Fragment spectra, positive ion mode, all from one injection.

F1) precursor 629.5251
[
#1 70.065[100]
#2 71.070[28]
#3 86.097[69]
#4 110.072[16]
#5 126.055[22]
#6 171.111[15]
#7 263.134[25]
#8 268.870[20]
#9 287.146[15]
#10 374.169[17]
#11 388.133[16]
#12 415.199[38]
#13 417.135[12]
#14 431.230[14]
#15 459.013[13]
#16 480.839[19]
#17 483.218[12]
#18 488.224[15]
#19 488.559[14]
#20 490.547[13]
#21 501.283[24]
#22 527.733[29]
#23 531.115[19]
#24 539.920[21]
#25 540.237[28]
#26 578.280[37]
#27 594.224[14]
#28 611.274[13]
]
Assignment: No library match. No formula scored well. Low-mass fragments fit 86.097 C5H12N+, 70.065 C4H8N+. Often a marker: 86.097 (leucine or isoleucine immonium), 70.065 (proline immonium); isomers are possible.

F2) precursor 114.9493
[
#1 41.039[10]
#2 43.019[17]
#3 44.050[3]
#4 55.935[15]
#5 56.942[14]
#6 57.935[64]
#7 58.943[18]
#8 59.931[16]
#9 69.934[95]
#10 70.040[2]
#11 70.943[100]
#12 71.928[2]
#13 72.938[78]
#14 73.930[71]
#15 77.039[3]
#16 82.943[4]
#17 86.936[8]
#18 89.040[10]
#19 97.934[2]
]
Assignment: Likely inorganic or metal-containing ion. Estimated probability 0.80.

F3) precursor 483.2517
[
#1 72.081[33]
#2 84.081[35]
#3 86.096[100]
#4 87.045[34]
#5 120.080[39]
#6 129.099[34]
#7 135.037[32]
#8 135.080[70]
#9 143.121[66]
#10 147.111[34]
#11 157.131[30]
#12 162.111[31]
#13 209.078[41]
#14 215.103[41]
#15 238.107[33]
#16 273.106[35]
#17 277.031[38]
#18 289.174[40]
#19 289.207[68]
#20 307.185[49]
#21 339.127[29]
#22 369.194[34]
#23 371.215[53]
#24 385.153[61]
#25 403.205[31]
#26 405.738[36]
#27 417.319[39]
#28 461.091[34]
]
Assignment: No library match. No formula scored well. Low-mass fragments fit 120.080 C8H10N+, 87.045 C4H7O2+, 86.096 C5H12N+, 84.081 C5H10N+, 72.081 C4H10N+. Often a marker: 120.080 (phenylalanine immonium), 86.096 (leucine or isoleucine immonium), 84.081 (lysine or pipecolate immonium); isomers are possible.

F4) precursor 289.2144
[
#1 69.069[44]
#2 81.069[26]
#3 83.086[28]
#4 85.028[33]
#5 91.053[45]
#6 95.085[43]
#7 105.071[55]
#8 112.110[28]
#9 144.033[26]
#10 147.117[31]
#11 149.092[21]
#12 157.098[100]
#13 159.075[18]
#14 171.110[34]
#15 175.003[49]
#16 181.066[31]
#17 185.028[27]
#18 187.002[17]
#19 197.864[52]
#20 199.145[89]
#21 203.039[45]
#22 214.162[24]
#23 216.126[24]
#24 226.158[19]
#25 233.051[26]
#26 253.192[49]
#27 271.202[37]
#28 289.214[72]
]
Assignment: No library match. No formula scored well. Mass differences fit H2O to 271.202, 2 H2O to 253.192. Low-mass fragments fit 147.117 C11H15+, 95.085 C7H11+, 83.086 C6H11+, 81.069 C6H9+, 69.069 C5H9+.

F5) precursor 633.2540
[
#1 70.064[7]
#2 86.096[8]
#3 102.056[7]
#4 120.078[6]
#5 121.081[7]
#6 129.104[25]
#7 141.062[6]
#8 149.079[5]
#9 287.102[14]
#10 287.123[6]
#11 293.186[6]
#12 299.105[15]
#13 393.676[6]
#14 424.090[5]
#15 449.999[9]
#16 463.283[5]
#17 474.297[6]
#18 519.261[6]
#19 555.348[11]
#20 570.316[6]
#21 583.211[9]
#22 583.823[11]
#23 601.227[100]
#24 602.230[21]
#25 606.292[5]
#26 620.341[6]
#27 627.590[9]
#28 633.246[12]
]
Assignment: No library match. No formula scored well. Mass differences fit CH4O to 601.227. Low-mass fragments fit 86.096 C5H12N+, 70.064 C4H8N+.

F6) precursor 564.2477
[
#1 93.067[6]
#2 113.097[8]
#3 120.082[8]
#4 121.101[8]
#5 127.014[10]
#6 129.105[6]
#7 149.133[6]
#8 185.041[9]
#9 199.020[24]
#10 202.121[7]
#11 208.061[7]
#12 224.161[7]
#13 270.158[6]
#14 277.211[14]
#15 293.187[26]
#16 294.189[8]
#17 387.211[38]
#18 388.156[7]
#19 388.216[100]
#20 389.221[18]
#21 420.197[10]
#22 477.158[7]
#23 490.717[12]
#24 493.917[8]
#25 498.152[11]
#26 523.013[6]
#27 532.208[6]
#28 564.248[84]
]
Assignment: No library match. No formula scored well. Mass differences fit C6H8O6 to 388.216. Low-mass fragments fit 149.133 C11H17+, 121.101 C9H13+, 113.097 C7H13O+.

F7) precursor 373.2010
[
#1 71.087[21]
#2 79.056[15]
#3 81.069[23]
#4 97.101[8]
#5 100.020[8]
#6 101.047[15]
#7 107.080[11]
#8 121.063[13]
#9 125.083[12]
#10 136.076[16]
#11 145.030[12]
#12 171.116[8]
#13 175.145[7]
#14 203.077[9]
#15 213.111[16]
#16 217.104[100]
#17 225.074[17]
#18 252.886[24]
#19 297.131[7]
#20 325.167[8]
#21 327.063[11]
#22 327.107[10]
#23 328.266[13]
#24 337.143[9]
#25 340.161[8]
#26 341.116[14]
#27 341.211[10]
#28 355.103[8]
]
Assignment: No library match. No formula scored well. Low-mass fragments fit 136.076 C8H10NO+, 107.080 C3H11N2O2+, 97.101 C7H13+. Often a marker: 136.076 (tyrosine immonium); isomers are possible.

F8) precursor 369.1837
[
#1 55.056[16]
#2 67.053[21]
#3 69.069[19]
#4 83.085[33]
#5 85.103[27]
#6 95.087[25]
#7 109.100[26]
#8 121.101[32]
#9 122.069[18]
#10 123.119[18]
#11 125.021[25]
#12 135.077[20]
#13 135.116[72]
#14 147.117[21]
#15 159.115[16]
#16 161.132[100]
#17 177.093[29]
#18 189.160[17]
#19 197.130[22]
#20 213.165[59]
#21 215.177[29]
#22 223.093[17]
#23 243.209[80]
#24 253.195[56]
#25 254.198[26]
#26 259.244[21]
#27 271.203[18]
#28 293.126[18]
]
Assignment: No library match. No formula scored well. Low-mass fragments fit 161.132 C12H17+, 147.117 C11H15+, 135.116 C10H15+, 121.101 C9H13+, 83.085 C6H11+, 69.069 C5H9+.

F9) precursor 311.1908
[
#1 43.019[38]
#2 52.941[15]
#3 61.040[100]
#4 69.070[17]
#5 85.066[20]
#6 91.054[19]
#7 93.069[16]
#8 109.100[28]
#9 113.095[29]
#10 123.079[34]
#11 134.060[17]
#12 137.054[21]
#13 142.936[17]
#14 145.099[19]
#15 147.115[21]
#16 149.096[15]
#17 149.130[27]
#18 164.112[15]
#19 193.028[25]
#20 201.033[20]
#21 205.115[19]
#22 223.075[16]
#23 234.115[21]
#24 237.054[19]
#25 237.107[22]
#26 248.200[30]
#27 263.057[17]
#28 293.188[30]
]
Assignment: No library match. No formula scored well. Low-mass fragments fit 91.054 C7H7+, 85.066 C5H9O+, 69.070 C5H9+. Often a marker: 91.054 (benzyl or tropylium); isomers are possible.

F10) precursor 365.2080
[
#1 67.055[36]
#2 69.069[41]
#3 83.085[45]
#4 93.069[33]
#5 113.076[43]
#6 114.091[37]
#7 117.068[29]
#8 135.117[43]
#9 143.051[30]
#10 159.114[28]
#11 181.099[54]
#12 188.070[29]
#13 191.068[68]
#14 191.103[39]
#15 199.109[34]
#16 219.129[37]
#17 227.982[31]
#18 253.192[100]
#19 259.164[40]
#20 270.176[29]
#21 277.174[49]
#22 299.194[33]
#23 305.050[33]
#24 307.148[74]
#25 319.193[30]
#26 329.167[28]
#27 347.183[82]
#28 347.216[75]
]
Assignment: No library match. No formula scored well. Low-mass fragments fit 135.117 C10H15+, 83.085 C6H11+, 69.069 C5H9+, 67.055 C5H7+.

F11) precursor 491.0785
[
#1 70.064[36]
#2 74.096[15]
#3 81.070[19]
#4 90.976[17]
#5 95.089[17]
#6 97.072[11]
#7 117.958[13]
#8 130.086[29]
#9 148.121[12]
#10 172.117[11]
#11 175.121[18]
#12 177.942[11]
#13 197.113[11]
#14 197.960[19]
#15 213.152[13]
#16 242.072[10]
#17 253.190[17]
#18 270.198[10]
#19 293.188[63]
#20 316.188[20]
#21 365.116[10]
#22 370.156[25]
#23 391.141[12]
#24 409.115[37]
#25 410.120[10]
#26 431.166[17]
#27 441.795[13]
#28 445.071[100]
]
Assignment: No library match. No formula scored well. Mass differences fit CH2O2 to 445.071. Low-mass fragments fit 81.070 C6H9+, 74.096 C4H12N+, 70.064 C4H8N+. Often a marker: 70.064 (proline immonium); isomers are possible.

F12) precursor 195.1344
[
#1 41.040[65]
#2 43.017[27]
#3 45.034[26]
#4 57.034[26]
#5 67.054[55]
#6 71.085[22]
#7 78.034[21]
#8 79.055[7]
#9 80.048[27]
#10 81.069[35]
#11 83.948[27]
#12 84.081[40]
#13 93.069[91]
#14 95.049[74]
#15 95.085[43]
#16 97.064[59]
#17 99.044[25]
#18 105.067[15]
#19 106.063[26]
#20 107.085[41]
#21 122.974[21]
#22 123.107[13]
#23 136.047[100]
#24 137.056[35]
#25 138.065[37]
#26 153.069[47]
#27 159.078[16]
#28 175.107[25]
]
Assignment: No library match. No formula scored well. Low-mass fragments fit 71.085 C5H11+, 57.034 C3H5O+, 45.034 C2H5O+, 43.017 C2H3O+.

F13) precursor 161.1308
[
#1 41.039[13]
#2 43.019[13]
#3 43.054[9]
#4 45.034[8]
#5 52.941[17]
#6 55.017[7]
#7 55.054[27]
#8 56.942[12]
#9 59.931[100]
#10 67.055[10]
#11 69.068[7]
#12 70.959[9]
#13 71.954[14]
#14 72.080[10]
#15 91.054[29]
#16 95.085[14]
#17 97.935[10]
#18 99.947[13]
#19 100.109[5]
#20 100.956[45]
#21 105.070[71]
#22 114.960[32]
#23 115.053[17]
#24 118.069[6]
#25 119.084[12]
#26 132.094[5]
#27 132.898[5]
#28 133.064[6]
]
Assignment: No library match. No formula scored well. Mass differences fit C3H6 to 119.084. Low-mass fragments fit 105.070 C8H9+, 95.085 C7H11+, 91.054 C7H7+, 67.055 C5H7+, 55.054 C4H7+, 45.034 C2H5O+, 43.054 C3H7+, 43.019 C2H3O+, 41.039 C3H5+. Often a marker: 91.054 (benzyl or tropylium); isomers are possible.

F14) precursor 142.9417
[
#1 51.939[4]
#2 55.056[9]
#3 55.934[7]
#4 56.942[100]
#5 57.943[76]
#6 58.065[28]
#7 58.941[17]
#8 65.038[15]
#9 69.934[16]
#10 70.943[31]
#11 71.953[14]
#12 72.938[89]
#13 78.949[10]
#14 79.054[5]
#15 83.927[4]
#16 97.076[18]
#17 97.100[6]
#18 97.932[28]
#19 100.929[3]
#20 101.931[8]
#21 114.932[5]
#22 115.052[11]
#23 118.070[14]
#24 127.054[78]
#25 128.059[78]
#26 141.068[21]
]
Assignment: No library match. No formula scored well. Mass differences fit C3H2O3 to 56.942.

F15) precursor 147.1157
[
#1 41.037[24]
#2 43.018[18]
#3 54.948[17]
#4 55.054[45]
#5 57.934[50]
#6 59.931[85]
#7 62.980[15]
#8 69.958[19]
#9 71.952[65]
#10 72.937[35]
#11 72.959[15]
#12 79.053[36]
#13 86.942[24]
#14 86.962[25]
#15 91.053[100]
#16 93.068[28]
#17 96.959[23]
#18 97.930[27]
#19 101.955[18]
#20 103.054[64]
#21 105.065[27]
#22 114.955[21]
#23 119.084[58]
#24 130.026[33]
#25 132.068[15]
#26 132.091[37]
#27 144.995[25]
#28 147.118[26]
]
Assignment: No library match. No formula scored well. Mass differences fit C2H4 to 119.084, C4H8 to 91.053, C5H8 to 79.053. Low-mass fragments fit 103.054 C8H7+, 55.054 C4H7+, 41.037 C3H5+.

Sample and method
Sample origin: Homo sapiens
Mass spectrometer: 6545 Q-TOF LC/MS
Data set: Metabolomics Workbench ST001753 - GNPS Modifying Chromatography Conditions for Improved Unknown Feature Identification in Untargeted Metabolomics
Tags: GNPS
Accession: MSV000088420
